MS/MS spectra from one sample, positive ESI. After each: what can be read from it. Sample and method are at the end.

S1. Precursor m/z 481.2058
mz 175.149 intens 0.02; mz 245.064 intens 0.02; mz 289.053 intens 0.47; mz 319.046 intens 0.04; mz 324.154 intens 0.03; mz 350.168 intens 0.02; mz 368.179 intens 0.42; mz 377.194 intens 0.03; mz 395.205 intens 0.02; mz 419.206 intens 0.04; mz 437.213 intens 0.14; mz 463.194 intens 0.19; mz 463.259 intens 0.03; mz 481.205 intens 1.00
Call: Ion formula probably C22H34NaO10+. tR 5.0 min.
Assigned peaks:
m/z 481.205 precursor
m/z 463.194 C22H32NaO9+ (H2O lost)
m/z 419.206 C21H32NaO7+ (CH2O3 lost)
m/z 395.205 C19H32NaO7+ (C3H2O3 lost)
m/z 377.194 C19H30NaO6+
m/z 289.053 C9H14NaO9+
m/z 245.064 C8H14NaO7+
m/z 175.149 C13H19+

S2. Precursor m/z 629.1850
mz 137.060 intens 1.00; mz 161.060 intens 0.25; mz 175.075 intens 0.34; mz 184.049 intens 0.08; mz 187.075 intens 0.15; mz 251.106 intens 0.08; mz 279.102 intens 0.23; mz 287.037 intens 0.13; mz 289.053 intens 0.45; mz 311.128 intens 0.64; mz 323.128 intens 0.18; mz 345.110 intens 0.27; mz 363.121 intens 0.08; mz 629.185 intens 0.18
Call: Likely formula C29H34O14 ([M+Na]+, ion C29H34NaO14+). Class: 2-arylbenzofuran flavonoids. tR 5.0 min.
Possible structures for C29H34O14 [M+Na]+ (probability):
COc1cc(C2Oc3c(OC)cc(C=CCOC4OC(COC(=O)CC(=O)O)C(O)C(O)C4O)cc3C2CO)ccc1O (in silico) 0.14
other 0.86
Assigned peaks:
m/z 629.185 precursor
m/z 363.121 C20H20NaO5+
m/z 345.110 C20H18NaO4+
m/z 323.128 C20H19O4+
m/z 311.128 C19H19O4+
m/z 289.053 C9H14NaO9+
m/z 287.037 C9H12NaO9+
m/z 279.102 C18H15O3+
m/z 187.075 C12H11O2+
m/z 175.075 C11H11O2+
m/z 161.060 C10H9O2+
m/z 137.060 C8H9O2+

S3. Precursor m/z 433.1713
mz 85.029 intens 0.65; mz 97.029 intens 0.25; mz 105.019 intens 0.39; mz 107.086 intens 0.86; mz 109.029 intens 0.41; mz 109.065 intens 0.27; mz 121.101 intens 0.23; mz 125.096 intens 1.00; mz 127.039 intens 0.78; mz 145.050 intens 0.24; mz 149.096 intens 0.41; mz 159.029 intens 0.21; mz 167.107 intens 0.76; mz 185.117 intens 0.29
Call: Likely formula C19H28O11 ([M+H]+, ion C19H29O11+). tR 5.0 min.
Assigned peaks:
m/z 185.117 C10H17O3+
m/z 167.107 C10H15O2+
m/z 159.029 C6H7O5+
m/z 149.096 C10H13O+
m/z 145.050 C6H9O4+
m/z 127.039 C6H7O3+
m/z 125.096 C8H13O+
m/z 121.101 C9H13+
m/z 109.065 C7H9O+
m/z 109.029 C6H5O2+
m/z 107.086 C8H11+
m/z 105.019 C3H5O4+
m/z 97.029 C5H5O2+
m/z 85.029 C4H5O2+

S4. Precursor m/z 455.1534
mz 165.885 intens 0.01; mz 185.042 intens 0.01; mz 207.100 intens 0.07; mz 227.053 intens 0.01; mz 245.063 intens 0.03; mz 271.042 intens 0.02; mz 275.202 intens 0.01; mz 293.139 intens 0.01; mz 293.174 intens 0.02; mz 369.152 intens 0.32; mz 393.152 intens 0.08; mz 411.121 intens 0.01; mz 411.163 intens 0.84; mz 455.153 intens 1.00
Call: Formula candidates: C19H28NaO11+ (93% of fragment height). tR 5.0 min.

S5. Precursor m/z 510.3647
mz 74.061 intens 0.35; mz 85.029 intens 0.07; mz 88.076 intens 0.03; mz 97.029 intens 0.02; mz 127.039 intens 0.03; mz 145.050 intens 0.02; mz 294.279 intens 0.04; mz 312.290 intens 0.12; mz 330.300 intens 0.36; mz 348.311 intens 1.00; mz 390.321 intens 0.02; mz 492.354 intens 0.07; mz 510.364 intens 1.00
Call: Ion formula probably C25H52NO9+. tR 5.0 min.
Assigned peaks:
m/z 510.364 precursor
m/z 492.354 C25H50NO8+ (H2O lost)
m/z 348.311 C19H42NO4+
m/z 330.300 C19H40NO3+
m/z 312.290 C19H38NO2+
m/z 85.029 C4H5O2+
m/z 74.061 C3H8NO+

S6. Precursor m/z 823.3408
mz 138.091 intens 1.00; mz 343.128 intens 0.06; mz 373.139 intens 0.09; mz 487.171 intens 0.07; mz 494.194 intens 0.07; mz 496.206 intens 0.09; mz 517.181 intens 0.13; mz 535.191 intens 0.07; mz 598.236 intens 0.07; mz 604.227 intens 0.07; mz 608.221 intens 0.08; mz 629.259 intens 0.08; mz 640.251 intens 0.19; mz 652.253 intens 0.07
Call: Likely formula C41H50N4O14 ([M+H]+, ion C41H51N4O14+). A better scan would help confirm this. tR 5.1 min.
Assigned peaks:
m/z 640.251 C32H38N3O11+
m/z 629.259 C33H41O12+
m/z 517.181 C25H29N2O10+
m/z 487.171 C24H27N2O9+
m/z 373.139 C19H21N2O6+
m/z 343.128 C18H19N2O5+
m/z 138.091 C8H12NO+

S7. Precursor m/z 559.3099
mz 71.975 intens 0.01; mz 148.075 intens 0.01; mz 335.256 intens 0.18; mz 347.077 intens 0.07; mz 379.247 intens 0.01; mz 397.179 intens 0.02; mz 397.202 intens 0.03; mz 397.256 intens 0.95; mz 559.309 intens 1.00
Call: Ion formula probably C26H48NaO11+. A better scan would help confirm this. tR 5.1 min.
Assigned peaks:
m/z 559.309 precursor
m/z 397.256 C20H38NaO6+
m/z 335.256 C19H36NaO3+

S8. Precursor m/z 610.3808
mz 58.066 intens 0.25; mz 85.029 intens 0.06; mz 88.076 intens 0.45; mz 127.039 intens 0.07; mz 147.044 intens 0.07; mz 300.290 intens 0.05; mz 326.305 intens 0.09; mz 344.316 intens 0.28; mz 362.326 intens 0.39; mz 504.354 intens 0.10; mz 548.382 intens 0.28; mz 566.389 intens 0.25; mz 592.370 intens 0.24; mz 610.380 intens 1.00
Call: Losses from the precursor: H2O to 592.370. Formula candidates: C29H56NO12+ (88% of fragment height). If right, neutral C29H55NO12, [M+H]+. Under C29H56NO12+: peaks explained: 592.370 C29H54NO11+, 566.389 C28H56NO10+, 548.382 C28H54NO9+, 504.354 C26H50NO8+, 362.326 C20H44NO4+, 344.316 C20H42NO3+, 326.305 C20H40NO2+, 300.290 C18H38NO2+, 147.044 C9H7O2+, 127.039 C6H7O3+, 88.076 C4H10NO+, 85.029 C4H5O2+, 58.066 C3H8N+. tR 5.1 min.

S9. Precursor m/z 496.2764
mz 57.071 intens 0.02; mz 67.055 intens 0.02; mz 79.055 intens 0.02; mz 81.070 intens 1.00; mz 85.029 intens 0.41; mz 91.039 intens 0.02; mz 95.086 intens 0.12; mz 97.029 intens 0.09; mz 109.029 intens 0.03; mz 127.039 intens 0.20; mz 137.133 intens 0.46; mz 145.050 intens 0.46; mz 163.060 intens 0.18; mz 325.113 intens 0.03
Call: [M+NH4]+ of C22H38O11; a weak lead is Jasminoside N, CC(C)=CCCC(C)=CCOC1OC(COC2OC(CO)C(O)C(O)C2O)C(O)C(O)C1O or something close to it. tR 5.1 min.
Possible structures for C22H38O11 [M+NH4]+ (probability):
Jasminoside N, CC(C)=CCCC(C)=CCOC1OC(COC2OC(CO)C(O)C(O)C2O)C(O)C(O)C1O 0.12
C=CC(C)(CCC=C(C)C)OC1OC(CO)C(OC2OC(CO)C(O)C(O)C2O)C(O)C1O 0.09
CC(C)=CCCC(C)=CCOC1OC(CO)C(OC2OC(CO)C(O)C(O)C2O)C(O)C1O 0.06
C=CC(C)(CCC=C(C)C)OC1OC(COC2OC(CO)C(O)C(O)C2O)C(O)C(O)C1O (in silico) 0.03
other 0.70
Assigned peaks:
m/z 163.060 C6H11O5+
m/z 145.050 C6H9O4+
m/z 137.133 C10H17+
m/z 127.039 C6H7O3+
m/z 97.029 C5H5O2+
m/z 95.086 C7H11+
m/z 85.029 C4H5O2+
m/z 81.070 C6H9+

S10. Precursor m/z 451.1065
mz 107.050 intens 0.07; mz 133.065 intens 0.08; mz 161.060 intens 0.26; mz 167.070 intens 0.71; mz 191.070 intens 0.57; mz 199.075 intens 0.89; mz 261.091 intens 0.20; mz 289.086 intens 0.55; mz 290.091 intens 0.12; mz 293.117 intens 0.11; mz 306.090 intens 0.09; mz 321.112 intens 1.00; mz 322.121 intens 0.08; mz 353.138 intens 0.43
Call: Small ions: 107.050 C7H7O+. Formula candidates: C21H23O9S+ (94% of fragment height). tR 5.1 min.

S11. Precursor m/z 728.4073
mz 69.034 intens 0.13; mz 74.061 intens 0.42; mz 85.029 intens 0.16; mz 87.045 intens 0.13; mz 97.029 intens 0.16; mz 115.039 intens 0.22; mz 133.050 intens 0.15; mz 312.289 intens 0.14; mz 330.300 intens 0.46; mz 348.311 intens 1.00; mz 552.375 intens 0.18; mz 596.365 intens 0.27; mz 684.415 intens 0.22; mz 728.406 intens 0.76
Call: Losses from the precursor: C5H8O4 to 596.365, C6H8O6 to 552.375. Formula candidates: C33H62NO16+ (77% of fragment height). Under C33H62NO16+: fragments: 684.415 C32H62NO14+, 596.365 C28H54NO12+, 552.375 C27H54NO10+, 348.311 C19H42NO4+, 330.300 C19H40NO3+, 133.050 C5H9O4+, 115.039 C5H7O3+, 97.029 C5H5O2+, 87.045 C4H7O2+, 85.029 C4H5O2+, 69.034 C4H5O+. tR 5.1 min.

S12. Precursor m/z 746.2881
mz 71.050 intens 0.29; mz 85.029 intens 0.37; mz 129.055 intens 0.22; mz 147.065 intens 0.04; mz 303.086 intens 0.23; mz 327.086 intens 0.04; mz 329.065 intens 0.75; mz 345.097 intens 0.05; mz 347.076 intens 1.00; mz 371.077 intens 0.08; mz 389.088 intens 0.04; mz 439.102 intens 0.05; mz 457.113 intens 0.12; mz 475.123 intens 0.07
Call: Small ions: 129.055 C6H9O3+, 85.029 C4H5O2+, 71.050 C4H7O+. tR 5.1 min.

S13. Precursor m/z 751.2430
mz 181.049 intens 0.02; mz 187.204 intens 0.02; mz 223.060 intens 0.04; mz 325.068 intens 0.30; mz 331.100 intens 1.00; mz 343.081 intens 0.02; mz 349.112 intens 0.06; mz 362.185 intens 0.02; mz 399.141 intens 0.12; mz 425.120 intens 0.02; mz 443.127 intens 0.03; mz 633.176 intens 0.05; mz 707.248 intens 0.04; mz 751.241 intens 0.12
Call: Ion formula probably C33H44NaO18+. tR 5.1 min.
Assigned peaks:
m/z 751.241 precursor
m/z 399.141 C20H24NaO7+
m/z 349.112 C12H22NaO10+
m/z 331.100 C12H20NaO9+
m/z 325.068 C16H14NaO6+
m/z 223.060 C11H11O5+

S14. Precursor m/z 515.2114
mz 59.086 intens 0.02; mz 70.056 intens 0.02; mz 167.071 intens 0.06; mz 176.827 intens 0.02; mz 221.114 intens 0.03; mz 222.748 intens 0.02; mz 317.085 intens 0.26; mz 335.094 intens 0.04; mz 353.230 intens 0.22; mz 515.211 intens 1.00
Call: Ion formula probably C22H36NaO12+. A better scan would help confirm this. tR 5.2 min.
Assigned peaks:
m/z 515.211 precursor
m/z 353.230 C18H34NaO5+
m/z 335.094 C11H20NaO10+
m/z 317.085 C11H18NaO9+
m/z 167.071 C9H11O3+
m/z 59.086 C4H11+

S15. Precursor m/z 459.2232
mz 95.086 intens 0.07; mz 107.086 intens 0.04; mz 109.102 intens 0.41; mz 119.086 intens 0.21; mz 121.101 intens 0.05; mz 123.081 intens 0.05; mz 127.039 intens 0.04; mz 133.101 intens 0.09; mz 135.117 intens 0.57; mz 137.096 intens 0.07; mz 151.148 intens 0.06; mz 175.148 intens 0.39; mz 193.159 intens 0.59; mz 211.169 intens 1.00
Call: [M+H]+ of C22H34O10; a weak lead is CC1=CC(=O)CC(C)(C)C1CCC(C)OC1OC(COC(=O)CC(=O)O)C(O)C(O)C1O or something close to it. Class: Fatty Acyls. tR 5.2 min.
Possible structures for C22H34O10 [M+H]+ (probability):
CC1=CC(=O)CC(C)(C)C1CCC(C)OC1OC(COC(=O)CC(=O)O)C(O)C(O)C1O 0.70
other 0.30
Assigned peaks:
m/z 211.169 C13H23O2+
m/z 193.159 C13H21O+
m/z 175.148 C13H19+
m/z 151.148 C11H19+
m/z 137.096 C9H13O+
m/z 135.117 C10H15+
m/z 133.101 C10H13+
m/z 127.039 C6H7O3+
m/z 123.081 C8H11O+
m/z 121.101 C9H13+
m/z 119.086 C9H11+
m/z 109.102 C8H13+
m/z 107.086 C8H11+
m/z 95.086 C7H11+

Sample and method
Organism: Goeppertia ornata
Acquired on: Orbitrap Fusion
This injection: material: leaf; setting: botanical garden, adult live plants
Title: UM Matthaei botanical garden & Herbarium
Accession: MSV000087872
